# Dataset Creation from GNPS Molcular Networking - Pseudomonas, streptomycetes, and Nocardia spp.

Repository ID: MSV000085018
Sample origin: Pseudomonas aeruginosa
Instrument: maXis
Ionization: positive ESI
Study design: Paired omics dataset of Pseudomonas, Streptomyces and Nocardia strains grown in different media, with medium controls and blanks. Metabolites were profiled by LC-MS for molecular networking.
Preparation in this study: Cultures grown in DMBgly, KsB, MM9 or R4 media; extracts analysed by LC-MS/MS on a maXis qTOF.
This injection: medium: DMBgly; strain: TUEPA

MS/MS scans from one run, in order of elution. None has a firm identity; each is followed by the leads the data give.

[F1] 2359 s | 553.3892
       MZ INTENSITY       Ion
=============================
 313.1808       100 C15H30NaO3S+
 551.6346        25
 317.1590        24
  89.0599        17
 267.1752        16
 101.0706        14
 550.6262        13
 485.3481        13
 314.1825        12
  90.9771        11
 553.3940        11 precursor
 315.1783        10
 551.5363         9
  71.0865         9  C5H11+
What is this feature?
Tentative composition C30H58NaO5S+. A better scan would help confirm this. Confidence 0.69.
Chance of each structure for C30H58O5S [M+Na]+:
  Didodecyl 3,3'-sulphinylbispropionate, CCCCCCCCCCCCOC(=O)CC[S+]([O-])CCC(=O)OCCCCCCCCCCCC (24%)
  none of these (76%)

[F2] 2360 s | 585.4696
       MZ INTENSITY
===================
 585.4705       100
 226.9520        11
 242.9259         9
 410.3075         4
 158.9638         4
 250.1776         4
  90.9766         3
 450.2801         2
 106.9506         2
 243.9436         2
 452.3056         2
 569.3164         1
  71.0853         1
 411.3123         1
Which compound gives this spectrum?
Fragments with one fitting formula: 71.0853 C5H11+. No formula scored well. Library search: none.

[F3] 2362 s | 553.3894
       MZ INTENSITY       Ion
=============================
 313.1820       100 C15H30NaO3S+
 317.1577        19
 314.1858        18
 550.6311        16
 452.3510        12
 315.1786        12
 553.3895        12 precursor
 263.1976        11 C15H28NaO2+
 551.6293         9
  89.0589         7
 158.9635         5
 308.2004         5
 308.2337         5
 485.3452         4
Best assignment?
Tentative composition C30H58NaO5S+. A better scan would help confirm this. Confidence 0.69.
Chance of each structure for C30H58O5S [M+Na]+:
  Didodecyl 3,3'-sulphinylbispropionate, CCCCCCCCCCCCOC(=O)CC[S+]([O-])CCC(=O)OCCCCCCCCCCCC (24%)
  none of these (76%)

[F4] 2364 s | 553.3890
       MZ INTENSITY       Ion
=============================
 313.1814       100 C15H30NaO3S+
 314.1836        19
 263.1986        14 C15H28NaO2+
 550.6312         8
 317.1578         7
 551.6337         6
 307.2318         6
 553.3949         5 precursor
 267.1768         5
 551.5387         5
 133.0846         5
 414.2823         4
  86.1038         4
What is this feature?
Tentative composition C30H58NaO5S+. A better scan would help confirm this. Confidence 0.69.
Chance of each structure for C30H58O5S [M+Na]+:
  Didodecyl 3,3'-sulphinylbispropionate, CCCCCCCCCCCCOC(=O)CC[S+]([O-])CCC(=O)OCCCCCCCCCCCC (24%)
  none of these (76%)

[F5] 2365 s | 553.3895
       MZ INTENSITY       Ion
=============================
 313.1812       100 C15H30NaO3S+
 314.1841        17
 550.6294        17
 551.6343        15
 267.1746        12
 317.1584        10
 553.3890         9 precursor
 550.5353         9
 263.1972         8
 315.1769         8
 226.2153         7
 245.1923         5
 307.2317         5 C16H35O3S+
  89.0603         5
Annotation?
Tentative composition C30H58NaO5S+. A better scan would help confirm this. Confidence 0.69.
Chance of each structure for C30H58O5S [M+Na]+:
  Didodecyl 3,3'-sulphinylbispropionate, CCCCCCCCCCCCOC(=O)CC[S+]([O-])CCC(=O)OCCCCCCCCCCCC (24%)
  none of these (76%)

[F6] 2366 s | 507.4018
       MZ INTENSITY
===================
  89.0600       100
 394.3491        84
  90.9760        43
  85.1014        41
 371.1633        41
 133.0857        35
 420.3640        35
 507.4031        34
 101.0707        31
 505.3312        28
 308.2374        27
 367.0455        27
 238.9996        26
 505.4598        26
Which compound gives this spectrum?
Fragments with one fitting formula: 101.0707 C4H9N2O+, 89.0600 C4H9O2+, 85.1014 C6H13+. Possible markers: 89.0600 (polyethylene glycol unit). No formula scored well. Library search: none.

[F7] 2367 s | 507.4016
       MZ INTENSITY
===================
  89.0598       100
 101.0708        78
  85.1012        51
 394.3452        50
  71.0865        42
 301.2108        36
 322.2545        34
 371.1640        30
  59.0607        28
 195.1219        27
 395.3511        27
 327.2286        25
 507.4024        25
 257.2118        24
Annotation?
Fragments with one fitting formula: 101.0708 C4H9N2O+, 89.0598 C4H9O2+, 85.1012 C6H13+, 59.0607 C2H7N2+. Possible markers: 89.0598 (polyethylene glycol unit). No formula scored well. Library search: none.

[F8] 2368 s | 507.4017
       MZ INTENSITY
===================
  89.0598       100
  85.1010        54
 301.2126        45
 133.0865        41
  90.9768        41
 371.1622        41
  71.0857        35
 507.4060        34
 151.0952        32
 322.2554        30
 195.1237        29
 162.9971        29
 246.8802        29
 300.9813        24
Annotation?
Fragments with one fitting formula: 133.0865 C6H13O3+, 89.0598 C4H9O2+, 85.1010 C6H13+, 71.0857 C5H11+. Possible markers: 133.0865 (polyethylene glycol unit), 89.0598 (polyethylene glycol unit). No formula scored well. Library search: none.
